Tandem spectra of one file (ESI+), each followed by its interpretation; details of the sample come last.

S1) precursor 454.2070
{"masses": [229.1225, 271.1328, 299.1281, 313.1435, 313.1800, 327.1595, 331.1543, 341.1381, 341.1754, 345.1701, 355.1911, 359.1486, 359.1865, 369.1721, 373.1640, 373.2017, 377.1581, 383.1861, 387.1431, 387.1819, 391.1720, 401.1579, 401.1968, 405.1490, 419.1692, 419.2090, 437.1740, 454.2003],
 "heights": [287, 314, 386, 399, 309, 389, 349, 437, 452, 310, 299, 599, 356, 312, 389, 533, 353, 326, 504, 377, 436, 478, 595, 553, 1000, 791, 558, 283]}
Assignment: Ion C22H32NO9+, likely [M+NH4]+ of C22H28O9; structure open. Elutes at 6.9 min.
Peaks: 229.1225 C15H17O2+; 271.1328 C17H19O3+ loss of C5H13NO6; 313.1435 C19H21O4+ loss of C3H11NO5; 313.1800 C20H25O3+ loss of C2H7NO6; 327.1595 C20H23O4+ loss of C2H9NO5; 331.1543 C19H23O5+ loss of C3H9NO4; 341.1381 C20H21O5+ loss of C2H11NO4; 341.1754 C21H25O4+ loss of CH7NO5; 345.1701 C20H25O5+ loss of C2H7NO4; 359.1486 C20H23O6+ loss of C2H9NO3; 359.1865 C21H27O5+ loss of CH5NO4; 373.1640 C21H25O6+ loss of CH7NO3

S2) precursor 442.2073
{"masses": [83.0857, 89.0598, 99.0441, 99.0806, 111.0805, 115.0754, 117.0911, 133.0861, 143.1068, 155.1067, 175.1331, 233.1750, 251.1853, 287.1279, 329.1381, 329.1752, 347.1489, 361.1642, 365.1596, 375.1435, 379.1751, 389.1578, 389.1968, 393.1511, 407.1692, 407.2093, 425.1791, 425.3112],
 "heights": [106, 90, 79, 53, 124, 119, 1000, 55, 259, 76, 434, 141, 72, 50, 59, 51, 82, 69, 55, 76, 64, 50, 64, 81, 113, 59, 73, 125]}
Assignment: Ion C21H32NO9+, likely [M+NH4]+ of C21H28O9; structure open. A better scan would help confirm this. Elutes at 6.9 min.
Peaks: 83.0857 C6H11+; 89.0598 C4H9O2+; 99.0441 C5H7O2+; 99.0806 C6H11O+; 111.0805 C7H11O+; 115.0754 C6H11O2+; 117.0911 C6H13O2+; 133.0861 C6H13O3+; 143.1068 C8H15O2+; 155.1067 C9H15O2+; 175.1331 C9H19O3+; 233.1750 C12H25O4+; 251.1853 C12H27O5+ loss of C9H5NO4; 329.1381 C19H21O5+ loss of C2H11NO4; 329.1752 C20H25O4+ loss of CH7NO5; 347.1489 C19H23O6+ loss of C2H9NO3; 361.1642 C20H25O6+ loss of CH7NO3; 365.1596 C19H25O7+ loss of C2H7NO2; 375.1435 C20H23O7+ loss of CH9NO2; 379.1751 C20H27O7+ loss of CH5NO2

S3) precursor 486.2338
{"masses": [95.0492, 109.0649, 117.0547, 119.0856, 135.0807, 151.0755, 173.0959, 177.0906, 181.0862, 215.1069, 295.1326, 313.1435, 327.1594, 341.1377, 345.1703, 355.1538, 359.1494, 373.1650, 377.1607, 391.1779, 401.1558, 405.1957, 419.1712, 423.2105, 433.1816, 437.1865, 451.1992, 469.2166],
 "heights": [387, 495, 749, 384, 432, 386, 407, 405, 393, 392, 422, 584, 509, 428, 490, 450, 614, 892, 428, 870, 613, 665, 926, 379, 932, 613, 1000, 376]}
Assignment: Ion formula C23H36NO10+; adduct and structure open. Elutes at 6.9 min.
Peaks: 95.0492 C6H7O+; 109.0649 C7H9O+; 117.0547 C5H9O3+; 119.0856 C9H11+; 135.0807 C9H11O+; 151.0755 C9H11O2+; 173.0959 C12H13O+; 177.0906 C11H13O2+; 181.0862 C10H13O3+; 215.1069 C14H15O2+; 327.1594 C20H23O4+ loss of C3H13NO6; 345.1703 C20H25O5+ loss of C3H11NO5; 355.1538 C21H23O5+ loss of C2H13NO5; 359.1494 C20H23O6+ loss of C3H13NO4; 373.1650 C21H25O6+ loss of C2H11NO4; 377.1607 C20H25O7+ loss of C3H11NO3; 419.1712 C22H27O8+ loss of CH9NO2

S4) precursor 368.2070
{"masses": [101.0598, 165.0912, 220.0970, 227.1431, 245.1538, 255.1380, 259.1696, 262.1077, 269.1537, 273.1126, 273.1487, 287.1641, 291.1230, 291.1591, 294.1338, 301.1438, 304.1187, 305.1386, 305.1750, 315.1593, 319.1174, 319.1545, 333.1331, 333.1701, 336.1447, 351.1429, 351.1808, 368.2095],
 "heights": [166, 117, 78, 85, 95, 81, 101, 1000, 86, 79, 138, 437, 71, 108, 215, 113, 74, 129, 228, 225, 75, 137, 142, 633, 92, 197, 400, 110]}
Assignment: Ion formula C19H30NO6+; adduct and structure open. Elutes at 6.9 min.
Peaks: 101.0598 C5H9O2+; 165.0912 C10H13O2+; 220.0970 C12H14NO3+ loss of C7H16O3; 227.1431 C16H19O+ loss of C3H11NO5; 245.1538 C16H21O2+ loss of C3H9NO4; 255.1380 C17H19O2+ loss of C2H11NO4; 259.1696 C17H23O2+ loss of C2H7NO4; 269.1537 C18H21O2+ loss of CH9NO4; 273.1126 C16H17O4+ loss of C3H13NO2; 273.1487 C17H21O3+ loss of C2H9NO3; 287.1641 C18H23O3+ loss of CH7NO3; 291.1230 C16H19O5+ loss of C3H11NO; 291.1591 C17H23O4+ loss of C2H7NO2; 294.1338 C15H20NO5+ loss of C4H10O; 301.1438 C18H21O4+ loss of CH9NO2; 305.1386 C17H21O5+ loss of C2H9NO; 305.1750 C18H25O4+ loss of CH5NO2; 315.1593 C19H23O4+ loss of 2 H2O + NH3; 319.1545 C18H23O5+ loss of CH7NO; 333.1701 C19H25O5+ loss of H2O + NH3; 351.1808 C19H27O6+ loss of NH3; 368.2095 precursor

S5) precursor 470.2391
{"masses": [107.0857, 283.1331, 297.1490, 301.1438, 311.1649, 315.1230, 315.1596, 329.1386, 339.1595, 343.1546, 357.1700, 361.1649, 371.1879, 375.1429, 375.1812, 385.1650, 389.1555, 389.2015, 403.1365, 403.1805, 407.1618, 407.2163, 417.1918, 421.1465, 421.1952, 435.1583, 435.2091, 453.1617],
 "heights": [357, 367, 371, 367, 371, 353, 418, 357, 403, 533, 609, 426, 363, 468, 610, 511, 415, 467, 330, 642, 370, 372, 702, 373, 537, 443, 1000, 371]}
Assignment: Ion formula C23H36NO9+; adduct and structure open. Elutes at 7.0 min.

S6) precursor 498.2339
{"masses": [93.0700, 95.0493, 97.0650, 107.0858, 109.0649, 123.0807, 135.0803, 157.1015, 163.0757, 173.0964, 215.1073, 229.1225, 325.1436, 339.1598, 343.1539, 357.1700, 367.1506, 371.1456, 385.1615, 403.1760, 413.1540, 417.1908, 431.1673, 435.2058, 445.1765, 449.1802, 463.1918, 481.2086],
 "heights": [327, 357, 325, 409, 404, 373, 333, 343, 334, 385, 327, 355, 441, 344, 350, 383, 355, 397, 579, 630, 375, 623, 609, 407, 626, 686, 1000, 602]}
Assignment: Ion formula C24H36NO10+; adduct and structure open. Elutes at 7.0 min.
Peaks: 93.0700 C7H9+; 95.0493 C6H7O+; 97.0650 C6H9O+; 107.0858 C8H11+; 109.0649 C7H9O+; 123.0807 C8H11O+; 135.0803 C9H11O+; 157.1015 C12H13+; 163.0757 C10H11O2+; 173.0964 C12H13O+; 215.1073 C14H15O2+; 229.1225 C15H17O2+; 339.1598 C21H23O4+ loss of C3H13NO6; 357.1700 C21H25O5+ loss of C3H11NO5; 403.1760 C22H27O7+ loss of C2H9NO3; 417.1908 C23H29O7+ loss of CH7NO3; 449.1802 C23H29O9+ loss of CH7NO; 481.2086 C24H33O10+ loss of NH3

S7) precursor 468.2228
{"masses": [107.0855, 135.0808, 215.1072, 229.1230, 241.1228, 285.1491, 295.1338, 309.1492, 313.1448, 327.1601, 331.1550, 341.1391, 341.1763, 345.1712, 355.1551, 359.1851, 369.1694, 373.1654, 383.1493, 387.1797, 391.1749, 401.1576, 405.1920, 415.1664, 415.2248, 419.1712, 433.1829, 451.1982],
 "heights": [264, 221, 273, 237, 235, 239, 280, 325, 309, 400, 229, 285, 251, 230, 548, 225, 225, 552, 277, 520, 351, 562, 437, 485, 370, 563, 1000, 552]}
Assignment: Ion C23H34NO9+, likely [M+NH4]+ of C23H30O9; structure open. Elutes at 7.0 min.
Peaks: 107.0855 C8H11+; 135.0808 C9H11O+; 215.1072 C14H15O2+; 229.1230 C15H17O2+; 241.1228 C16H17O2+; 285.1491 C18H21O3+ loss of C5H13NO6; 309.1492 C20H21O3+ loss of C3H13NO6; 327.1601 C20H23O4+ loss of C3H11NO5; 331.1550 C19H23O5+ loss of C4H11NO4; 341.1391 C20H21O5+ loss of C3H13NO4; 355.1551 C21H23O5+ loss of C2H11NO4; 359.1851 C21H27O5+ loss of C2H7NO4; 369.1694 C22H25O5+ loss of CH9NO4; 373.1654 C21H25O6+ loss of C2H9NO3; 383.1493 C22H23O6+ loss of CH11NO3; 387.1797 C22H27O6+ loss of CH7NO3; 391.1749 C21H27O7+ loss of C2H7NO2; 405.1920 C22H29O7+ loss of CH5NO2; 419.1712 C22H27O8+ loss of CH7NO

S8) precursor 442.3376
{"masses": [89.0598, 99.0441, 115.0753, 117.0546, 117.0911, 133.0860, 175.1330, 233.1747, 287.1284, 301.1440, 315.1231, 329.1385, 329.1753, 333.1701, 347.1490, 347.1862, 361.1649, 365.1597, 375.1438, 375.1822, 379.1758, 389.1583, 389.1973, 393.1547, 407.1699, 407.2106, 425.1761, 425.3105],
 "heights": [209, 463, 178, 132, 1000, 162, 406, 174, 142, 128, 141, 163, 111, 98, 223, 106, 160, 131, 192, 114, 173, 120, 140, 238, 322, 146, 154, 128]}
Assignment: Ion formula C21H48NO8+; adduct and structure open. A better scan would help confirm this. Much of the strong signal is not assigned to this ion. Elutes at 7.0 min.

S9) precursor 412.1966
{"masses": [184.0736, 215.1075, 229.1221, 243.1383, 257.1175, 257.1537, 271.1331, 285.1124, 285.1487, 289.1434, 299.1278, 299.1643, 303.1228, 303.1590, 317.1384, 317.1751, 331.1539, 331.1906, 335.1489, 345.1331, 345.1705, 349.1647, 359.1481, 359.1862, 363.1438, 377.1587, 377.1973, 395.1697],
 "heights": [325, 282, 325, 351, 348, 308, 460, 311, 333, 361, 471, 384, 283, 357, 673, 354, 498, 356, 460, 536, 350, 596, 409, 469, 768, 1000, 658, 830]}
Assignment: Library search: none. No confident formula. Mass differences fit NH3 to 395.1697, H2O + NH3 to 377.1587. Elutes at 7.1 min.

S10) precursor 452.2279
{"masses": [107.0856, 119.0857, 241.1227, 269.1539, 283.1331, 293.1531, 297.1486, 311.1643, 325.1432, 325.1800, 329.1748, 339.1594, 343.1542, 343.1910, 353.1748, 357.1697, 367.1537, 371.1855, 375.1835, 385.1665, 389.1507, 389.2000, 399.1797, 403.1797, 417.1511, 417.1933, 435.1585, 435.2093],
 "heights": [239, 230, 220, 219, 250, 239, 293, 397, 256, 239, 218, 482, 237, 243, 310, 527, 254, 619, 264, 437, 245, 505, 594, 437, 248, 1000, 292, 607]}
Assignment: Ion C23H34NO8+, likely [M+NH4]+ of C23H30O8; structure open. Elutes at 7.1 min.
Peaks: 107.0856 C8H11+; 119.0857 C9H11+; 241.1227 C16H17O2+; 269.1539 C18H21O2+ loss of C5H13NO6; 293.1531 C20H21O2+ loss of C3H13NO6; 311.1643 C20H23O3+ loss of C3H11NO5; 325.1432 C20H21O4+ loss of C3H13NO4; 325.1800 C21H25O3+ loss of C2H9NO5; 329.1748 C20H25O4+ loss of C3H9NO4; 339.1594 C21H23O4+ loss of C2H11NO4; 343.1542 C20H23O5+ loss of C3H11NO3; 343.1910 C21H27O4+ loss of C2H7NO4; 353.1748 C22H25O4+ loss of CH9NO4; 357.1697 C21H25O5+ loss of C2H9NO3; 367.1537 C22H23O5+ loss of CH11NO3; 371.1855 C22H27O5+ loss of CH7NO3; 399.1797 C23H27O6+ loss of 2 H2O + NH3

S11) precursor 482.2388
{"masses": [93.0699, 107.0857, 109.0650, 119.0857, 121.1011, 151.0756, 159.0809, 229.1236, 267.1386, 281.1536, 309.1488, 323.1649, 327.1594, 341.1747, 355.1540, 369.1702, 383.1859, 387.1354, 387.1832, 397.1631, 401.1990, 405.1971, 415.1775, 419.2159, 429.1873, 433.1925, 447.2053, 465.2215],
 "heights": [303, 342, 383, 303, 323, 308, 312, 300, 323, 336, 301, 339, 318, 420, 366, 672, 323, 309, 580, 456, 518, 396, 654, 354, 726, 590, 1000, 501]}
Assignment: Ion formula C24H36NO9+; adduct and structure open. Elutes at 7.1 min.

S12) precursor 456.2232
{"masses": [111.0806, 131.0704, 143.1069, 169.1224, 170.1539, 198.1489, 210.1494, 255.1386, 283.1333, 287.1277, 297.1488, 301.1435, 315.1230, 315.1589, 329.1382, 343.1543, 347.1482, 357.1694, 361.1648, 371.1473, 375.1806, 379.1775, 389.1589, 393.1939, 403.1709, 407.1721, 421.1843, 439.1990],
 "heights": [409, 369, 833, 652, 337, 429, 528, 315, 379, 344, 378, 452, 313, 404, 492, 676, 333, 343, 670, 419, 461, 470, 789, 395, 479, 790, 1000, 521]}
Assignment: Ion formula C22H34NO9+; adduct and structure open. Elutes at 7.1 min.
Peaks: 111.0806 C7H11O+; 131.0704 C6H11O3+; 143.1069 C8H15O2+; 169.1224 C10H17O2+; 170.1539 C10H20NO+; 198.1489 C11H20NO2+; 210.1494 C12H20NO2+; 297.1488 C19H21O3+ loss of C3H13NO6; 315.1589 C19H23O4+ loss of C3H11NO5; 329.1382 C19H21O5+ loss of C3H13NO4; 343.1543 C20H23O5+ loss of C2H11NO4; 357.1694 C21H25O5+ loss of CH9NO4; 361.1648 C20H25O6+ loss of C2H9NO3; 375.1806 C21H27O6+ loss of CH7NO3; 389.1589 C21H25O7+ loss of CH9NO2

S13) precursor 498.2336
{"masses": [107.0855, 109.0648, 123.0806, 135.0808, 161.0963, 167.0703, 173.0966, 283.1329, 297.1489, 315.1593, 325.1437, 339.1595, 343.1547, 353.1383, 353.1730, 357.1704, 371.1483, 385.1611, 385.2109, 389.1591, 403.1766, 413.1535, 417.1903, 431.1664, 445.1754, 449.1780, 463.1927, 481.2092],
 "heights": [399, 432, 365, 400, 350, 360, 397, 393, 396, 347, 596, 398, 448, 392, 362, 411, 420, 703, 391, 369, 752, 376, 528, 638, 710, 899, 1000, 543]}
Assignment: Ion formula C24H36NO10+; adduct and structure open. Elutes at 7.1 min.
Peaks: 107.0855 C8H11+; 109.0648 C7H9O+; 123.0806 C8H11O+; 135.0808 C9H11O+; 161.0963 C11H13O+; 167.0703 C9H11O3+; 173.0966 C12H13O+; 315.1593 C19H23O4+ loss of C5H13NO6; 339.1595 C21H23O4+ loss of C3H13NO6; 353.1383 C21H21O5+ loss of C3H15NO5; 357.1704 C21H25O5+ loss of C3H11NO5; 371.1483 C21H23O6+ loss of C3H13NO4; 385.2109 C19H31NO7+•; 389.1591 C21H25O7+ loss of C3H11NO3; 403.1766 C22H27O7+ loss of C2H9NO3; 417.1903 C23H29O7+ loss of CH7NO3

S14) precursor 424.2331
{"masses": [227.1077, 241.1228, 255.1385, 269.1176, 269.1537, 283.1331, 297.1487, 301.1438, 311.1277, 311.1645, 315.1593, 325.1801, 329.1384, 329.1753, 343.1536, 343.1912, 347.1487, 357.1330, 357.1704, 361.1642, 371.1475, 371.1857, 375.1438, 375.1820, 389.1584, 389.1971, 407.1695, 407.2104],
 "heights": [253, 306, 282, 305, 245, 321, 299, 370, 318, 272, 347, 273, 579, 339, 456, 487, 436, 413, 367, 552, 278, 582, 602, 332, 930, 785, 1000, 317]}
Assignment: Ion C22H34NO7+, likely [M+NH4]+ of C22H30O7; structure open. Elutes at 7.1 min.
Peaks: 227.1077 C15H15O2+ loss of C7H19NO5; 297.1487 C19H21O3+ loss of C3H13NO4; 311.1277 C19H19O4+ loss of C3H15NO3; 311.1645 C20H23O3+ loss of C2H11NO4; 315.1593 C19H23O4+ loss of C3H11NO3; 325.1801 C21H25O3+ loss of CH9NO4; 329.1384 C19H21O5+ loss of C3H13NO2; 329.1753 C20H25O4+ loss of C2H9NO3; 343.1536 C20H23O5+ loss of C2H11NO2; 343.1912 C21H27O4+ loss of CH7NO3; 347.1487 C19H23O6+ loss of C3H11NO; 357.1704 C21H25O5+ loss of CH9NO2; 361.1642 C20H25O6+ loss of C2H9NO; 371.1857 C22H27O5+ loss of 2 H2O + NH3; 389.1971 C22H29O6+ loss of H2O + NH3

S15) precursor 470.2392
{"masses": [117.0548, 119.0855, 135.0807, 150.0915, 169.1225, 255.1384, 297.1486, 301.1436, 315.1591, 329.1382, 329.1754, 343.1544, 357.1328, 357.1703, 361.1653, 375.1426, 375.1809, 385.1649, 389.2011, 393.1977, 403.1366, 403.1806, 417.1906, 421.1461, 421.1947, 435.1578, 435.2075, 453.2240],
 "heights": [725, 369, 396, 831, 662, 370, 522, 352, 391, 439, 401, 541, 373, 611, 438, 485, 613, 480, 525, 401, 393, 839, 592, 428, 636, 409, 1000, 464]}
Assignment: Ion formula C23H36NO9+; adduct and structure open. Elutes at 7.2 min.
Peaks: 117.0548 C5H9O3+; 119.0855 C9H11+; 135.0807 C9H11O+; 150.0915 C9H12NO+; 169.1225 C10H17O2+; 255.1384 C17H19O2+; 329.1754 C20H25O4+ loss of C3H11NO5; 343.1544 C20H23O5+ loss of C3H13NO4; 357.1328 C20H21O6+ loss of C3H15NO3; 357.1703 C21H25O5+ loss of C2H11NO4; 361.1653 C20H25O6+ loss of C3H11NO3; 375.1809 C21H27O6+ loss of C2H9NO3; 385.1649 C22H25O6+ loss of CH11NO3; 417.1906 C23H29O7+ loss of 2 H2O + NH3

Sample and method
Source given for the study: Ocean Environmental Samples
Instrument: Q Exactive
Study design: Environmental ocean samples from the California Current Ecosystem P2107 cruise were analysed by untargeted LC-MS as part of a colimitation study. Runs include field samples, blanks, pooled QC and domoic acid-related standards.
Method: Q Exactive
Data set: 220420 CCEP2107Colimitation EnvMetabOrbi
Keywords: Ocean
Accession: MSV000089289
